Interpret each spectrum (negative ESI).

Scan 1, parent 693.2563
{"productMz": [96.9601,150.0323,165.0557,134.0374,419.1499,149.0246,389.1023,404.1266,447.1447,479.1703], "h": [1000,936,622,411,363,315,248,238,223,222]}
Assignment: Formula: undetermined. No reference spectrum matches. CE 27.5.

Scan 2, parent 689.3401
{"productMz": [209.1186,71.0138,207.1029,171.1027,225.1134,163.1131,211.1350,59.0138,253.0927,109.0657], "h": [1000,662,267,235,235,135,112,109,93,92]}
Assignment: Ion formula probably C33H53O15-. Confidence 0.81. CE 27.5.
Peak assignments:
- 59.0138: C2H3O2-
- 71.0138: C3H3O2-
- 109.0657: C7H9O-
- 163.1131: C11H15O-
- 171.1027: C9H15O3-
- 207.1029: C12H15O3-
- 209.1186: C12H17O3-
- 211.1350: C12H19O3-
- 225.1134: C12H17O4-
- 253.0927: C9H17O8-

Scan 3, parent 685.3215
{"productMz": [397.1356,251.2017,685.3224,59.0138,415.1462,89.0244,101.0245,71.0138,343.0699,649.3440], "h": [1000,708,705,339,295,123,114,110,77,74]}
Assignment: By mass alone: 101.0245 C4H5O3-, 89.0244 C3H5O3-, 71.0138 C3H3O2-, 59.0138 C2H3O2-. Formula: undetermined. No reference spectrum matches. CE 27.5.

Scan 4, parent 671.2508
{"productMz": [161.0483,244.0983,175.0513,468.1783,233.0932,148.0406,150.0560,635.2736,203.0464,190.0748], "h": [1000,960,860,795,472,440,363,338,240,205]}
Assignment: Precursor loses HCl to 635.2736. Formula: undetermined. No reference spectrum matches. CE 27.5.

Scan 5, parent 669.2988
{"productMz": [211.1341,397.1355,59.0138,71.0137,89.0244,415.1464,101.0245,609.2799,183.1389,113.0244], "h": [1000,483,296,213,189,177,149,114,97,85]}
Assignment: Precursor loses C2H4O2 to 609.2799. By mass alone: 113.0244 C5H5O3-, 101.0245 C4H5O3-, 89.0244 C3H5O3-, 71.0137 C3H3O2-, 59.0138 C2H3O2-. Formula: undetermined. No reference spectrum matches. CE 27.5.

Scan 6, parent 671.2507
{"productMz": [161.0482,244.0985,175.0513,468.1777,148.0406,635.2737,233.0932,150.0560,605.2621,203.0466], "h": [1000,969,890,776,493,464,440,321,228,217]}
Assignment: Precursor loses HCl to 635.2737. Formula: undetermined. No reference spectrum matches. CE 27.5.

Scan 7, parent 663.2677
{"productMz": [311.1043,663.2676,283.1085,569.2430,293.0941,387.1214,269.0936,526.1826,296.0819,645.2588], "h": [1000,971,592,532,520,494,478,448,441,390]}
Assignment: Precursor loses H2O to 645.2588. Formula candidates: C34H39N4O10- (100% of fragment height). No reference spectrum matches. CE 27.5.

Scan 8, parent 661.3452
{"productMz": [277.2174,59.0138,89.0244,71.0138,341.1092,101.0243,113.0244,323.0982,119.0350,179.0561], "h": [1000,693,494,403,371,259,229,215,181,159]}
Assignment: C32H53O14-; most likely C30H50O12 as [M+CH3COO]-. No structure assigned. Confidence 0.89. CE 27.5.
Ranked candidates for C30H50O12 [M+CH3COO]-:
- CCC=CCC=CCC=CCCCCCCCC(=O)OCC1OC(OC2(CO)OC(CO)C(O)C2O)C(O)C(O)C1O (0.20)
- CCC=CCC=CCC=CCCCCCCCC(=O)OCC1OC(OC2OC(CO)C(O)C(O)C2O)C(O)C(O)C1O (in silico) (0.04)
- CCC=CCC=CCC=CCCCCCCCC(=O)OCC1(OC2OC(CO)C(O)C(O)C2O)OC(CO)C(O)C1O (0.03)
- other (0.73)
Peak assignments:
- 59.0138: C2H3O2-
- 71.0138: C3H3O2-
- 89.0244: C3H5O3-
- 101.0243: C4H5O3-
- 113.0244: C5H5O3-
- 119.0350: C4H7O4-
- 179.0561: C6H11O6-
- 277.2174: C18H29O2-
- 323.0982: C12H19O10-
- 341.1092: C12H21O11-

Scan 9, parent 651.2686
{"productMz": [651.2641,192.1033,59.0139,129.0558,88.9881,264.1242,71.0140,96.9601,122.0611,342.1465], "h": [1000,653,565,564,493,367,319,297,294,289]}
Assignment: By mass alone: 129.0558 C6H9O3-, 122.0611 C7H8NO-, 71.0140 C3H3O2-, 59.0139 C2H3O2-. Formula: undetermined. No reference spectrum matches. CE 27.5.

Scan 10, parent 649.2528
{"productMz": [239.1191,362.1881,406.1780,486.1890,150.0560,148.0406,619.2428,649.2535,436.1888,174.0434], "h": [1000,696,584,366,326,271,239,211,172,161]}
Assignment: Precursor loses CH2O to 619.2428. Formula: undetermined. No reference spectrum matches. CE 27.5.

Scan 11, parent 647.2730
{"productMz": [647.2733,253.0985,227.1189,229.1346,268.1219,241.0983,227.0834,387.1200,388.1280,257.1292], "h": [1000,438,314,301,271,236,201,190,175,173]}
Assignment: Formula: undetermined. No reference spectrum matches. CE 27.5.

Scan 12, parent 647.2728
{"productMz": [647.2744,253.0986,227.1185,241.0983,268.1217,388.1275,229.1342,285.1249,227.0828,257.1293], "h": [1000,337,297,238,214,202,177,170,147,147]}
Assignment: Formula: undetermined. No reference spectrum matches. CE 27.5.

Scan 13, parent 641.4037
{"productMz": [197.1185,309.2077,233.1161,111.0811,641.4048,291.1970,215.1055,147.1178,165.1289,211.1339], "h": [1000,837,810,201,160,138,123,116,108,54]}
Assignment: By mass alone: 165.1289 C11H17O-, 147.1178 C11H15-. Formula: undetermined. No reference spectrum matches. CE 27.5.

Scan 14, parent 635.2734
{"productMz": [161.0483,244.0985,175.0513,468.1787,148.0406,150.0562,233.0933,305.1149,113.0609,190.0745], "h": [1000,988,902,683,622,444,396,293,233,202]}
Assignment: Ion formula probably C33H39N4O9-. Confidence 0.59. CE 27.5.
Peak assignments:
- 113.0609: C6H9O2-
- 148.0406: C8H6NO2-
- 150.0562: C8H8NO2-
- 161.0483: C9H7NO2-•
- 175.0513: C9H7N2O2-
- 190.0745: C10H10N2O2-•
- 233.0933: C12H13N2O3-
- 244.0985: C14H14NO3-
- 305.1149: C15H17N2O5-
- 468.1787: C24H26N3O7-

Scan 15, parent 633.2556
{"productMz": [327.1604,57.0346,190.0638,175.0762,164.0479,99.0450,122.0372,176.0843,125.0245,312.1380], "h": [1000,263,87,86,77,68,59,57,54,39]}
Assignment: Ion formula probably C32H41O13-. Confidence 0.78. CE 27.5.
Peak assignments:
- 57.0346: C3H5O-
- 99.0450: C5H7O2-
- 125.0245: C6H5O3-
- 175.0762: C11H11O2-
- 327.1604: C20H23O4-

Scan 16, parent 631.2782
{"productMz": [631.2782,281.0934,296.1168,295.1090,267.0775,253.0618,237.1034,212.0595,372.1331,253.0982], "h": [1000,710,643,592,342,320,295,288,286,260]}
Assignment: Formula: undetermined. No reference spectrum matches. CE 27.5.

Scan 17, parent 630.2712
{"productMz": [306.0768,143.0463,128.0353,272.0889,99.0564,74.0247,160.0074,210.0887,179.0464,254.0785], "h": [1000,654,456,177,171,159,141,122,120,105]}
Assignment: C28H44N3O11S-; most likely C28H45N3O11S as [M-H]-. No structure assigned. Confidence 0.80. CE 27.5.
Peak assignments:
- 74.0247: C2H4NO2-
- 99.0564: C4H7N2O-
- 128.0353: C5H6NO3-
- 143.0463: C5H7N2O3-
- 160.0074: C5H6NO3S-
- 179.0464: C8H7N2O3-
- 210.0887: C9H12N3O3-
- 254.0785: C10H12N3O5-
- 272.0889: C10H14N3O6-

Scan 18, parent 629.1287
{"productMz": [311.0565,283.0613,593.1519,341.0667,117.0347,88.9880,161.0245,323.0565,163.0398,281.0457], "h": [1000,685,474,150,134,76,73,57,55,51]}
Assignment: Tentatively Vitexin 6''-O-glucoside, O=c1cc(-c2ccc(O)cc2)oc2c(C3OC(COC4OC(CO)C(O)C(O)C4O)C(O)C(O)C3O)c(O)cc(O)c12 or a related isomer (C27H30O15, [M+Cl]-). Confidence 0.51. CE 27.5.
Peak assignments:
- 88.9880: C2HO4-
- 117.0347: C8H5O-
- 161.0245: C9H5O3-
- 163.0398: C9H7O3-
- 281.0457: C16H9O5-
- 283.0613: C16H11O5-
- 311.0565: C17H11O6-
- 323.0565: C18H11O6-
- 341.0667: C18H13O7-
- 593.1519: C27H29O15- (loss of HCl)

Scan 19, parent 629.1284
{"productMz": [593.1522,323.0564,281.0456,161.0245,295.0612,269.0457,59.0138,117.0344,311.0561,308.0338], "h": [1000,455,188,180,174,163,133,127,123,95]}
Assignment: [M+Cl]- of C27H30O15; probably Vitexin 2''-O-glucoside, O=c1cc(-c2ccc(O)cc2)oc2c(C3OC(CO)C(O)C(O)C3OC3OC(CO)C(O)C(O)C3O)c(O)cc(O)c12 or a near isomer. Confidence 0.82. CE 27.5.
Ranked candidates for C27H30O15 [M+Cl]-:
- Meloside A, O=c1cc(-c2ccc(O)cc2)oc2cc(O)c(C3OC(CO)C(O)C(O)C3OC3OC(CO)C(O)C(O)C3O)c(O)c12 (0.27)
- Vitexin 2''-O-glucoside, O=c1cc(-c2ccc(O)cc2)oc2c(C3OC(CO)C(O)C(O)C3OC3OC(CO)C(O)C(O)C3O)c(O)cc(O)c12 (0.05)
- other (0.68)
Peak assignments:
- 59.0138: C2H3O2-
- 117.0344: C8H5O-
- 161.0245: C9H5O3-
- 269.0457: C15H9O5-
- 281.0456: C16H9O5-
- 295.0612: C17H11O5-
- 311.0561: C17H11O6-
- 323.0564: C18H11O6-
- 593.1522: C27H29O15- (loss of HCl)

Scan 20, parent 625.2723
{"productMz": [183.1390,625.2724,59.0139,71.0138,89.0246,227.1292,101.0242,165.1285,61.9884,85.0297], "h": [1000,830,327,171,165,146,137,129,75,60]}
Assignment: Ion formula probably C27H45O16-. CE 27.5.
Peak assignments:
- 59.0139: C2H3O2-
- 71.0138: C3H3O2-
- 85.0297: C4H5O2-
- 89.0246: C3H5O3-
- 101.0242: C4H5O3-
- 165.1285: C11H17O-
- 183.1390: C11H19O2-
- 227.1292: C12H19O4-
- 625.2724: C27H45O16- precursor

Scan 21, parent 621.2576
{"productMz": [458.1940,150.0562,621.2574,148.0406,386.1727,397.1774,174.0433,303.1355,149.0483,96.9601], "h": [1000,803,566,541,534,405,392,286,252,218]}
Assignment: Formula: undetermined. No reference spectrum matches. CE 27.5.

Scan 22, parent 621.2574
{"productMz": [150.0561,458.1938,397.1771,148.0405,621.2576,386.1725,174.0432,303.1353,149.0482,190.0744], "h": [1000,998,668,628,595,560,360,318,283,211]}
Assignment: Formula candidates: C32H37N4O9- (100% of fragment height). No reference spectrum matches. CE 27.5.

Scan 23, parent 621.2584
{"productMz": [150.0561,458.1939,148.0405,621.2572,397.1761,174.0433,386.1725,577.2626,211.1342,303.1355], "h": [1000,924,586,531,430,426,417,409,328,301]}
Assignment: Formula: undetermined. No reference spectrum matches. CE 27.5.

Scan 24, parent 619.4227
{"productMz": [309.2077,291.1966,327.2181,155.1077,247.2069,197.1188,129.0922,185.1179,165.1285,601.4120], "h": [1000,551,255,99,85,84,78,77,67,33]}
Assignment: Ion formula probably C36H59O8-. Confidence 0.70. CE 27.5.
Peak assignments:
- 129.0922: C7H13O2-
- 155.1077: C9H15O2-
- 165.1285: C11H17O-
- 185.1179: C10H17O3-
- 197.1188: C11H17O3-
- 247.2069: C17H27O-
- 291.1966: C18H27O3-
- 309.2077: C18H29O4-
- 327.2181: C18H31O5-

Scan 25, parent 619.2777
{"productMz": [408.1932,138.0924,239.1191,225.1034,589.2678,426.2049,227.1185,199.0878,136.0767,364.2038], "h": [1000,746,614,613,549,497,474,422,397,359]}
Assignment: Precursor loses CH2O to 589.2678. By mass alone: 138.0924 C8H12NO-, 136.0767 C8H10NO-. Formula: undetermined. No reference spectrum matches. CE 27.5.

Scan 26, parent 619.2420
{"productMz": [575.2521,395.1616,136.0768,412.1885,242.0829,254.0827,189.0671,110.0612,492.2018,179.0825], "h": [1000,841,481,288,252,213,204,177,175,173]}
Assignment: Precursor loses CO2 to 575.2521. By mass alone: 136.0768 C8H10NO-, 110.0612 C6H8NO-. Formula: undetermined. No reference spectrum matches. CE 27.5.

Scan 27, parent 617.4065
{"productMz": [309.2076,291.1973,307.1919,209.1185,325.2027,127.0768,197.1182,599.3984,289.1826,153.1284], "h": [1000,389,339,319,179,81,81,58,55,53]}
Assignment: Ion formula probably C36H57O8-. Confidence 0.77. CE 27.5.
Peak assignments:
- 127.0768: C7H11O2-
- 153.1284: C10H17O-
- 197.1182: C11H17O3-
- 209.1185: C12H17O3-
- 291.1973: C18H27O3-
- 307.1919: C18H27O4-
- 309.2076: C18H29O4-
- 325.2027: C18H29O5-

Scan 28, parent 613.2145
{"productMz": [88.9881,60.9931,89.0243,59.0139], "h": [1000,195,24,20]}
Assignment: Formula candidates: C28H37O15- (100% of fragment height). If right, neutral C28H38O15, [M-H]-. If C28H37O15-: fragment formulas: 88.9881 C2HO4-, 60.9931 CHO3-. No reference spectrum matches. CE 27.5.

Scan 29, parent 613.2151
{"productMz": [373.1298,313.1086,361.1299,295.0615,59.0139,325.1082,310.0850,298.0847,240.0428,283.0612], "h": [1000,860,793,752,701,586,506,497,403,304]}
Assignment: Formula candidates: C28H37O15- (95% of fragment height). If right, neutral C28H38O15, [M-H]-. If C28H37O15-: fragments: 373.1298 C20H21O7-, 361.1299 C19H21O7-, 325.1082 C19H17O5-, 313.1086 C18H17O5-, 295.0615 C17H11O5-, 283.0612 C16H11O5-, 59.0139 C2H3O2-. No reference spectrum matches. CE 27.5.

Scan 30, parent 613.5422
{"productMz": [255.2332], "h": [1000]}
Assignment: The ion is C37H73O6-. Confidence 0.97. CE 27.5.
Peak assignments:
- 255.2332: C16H31O2-

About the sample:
Study organism: Cycas revoluta
MS platform: Q Exactive
Project: Reference metabolome of Cycas revoluta, several tissues, redundant spectra removed
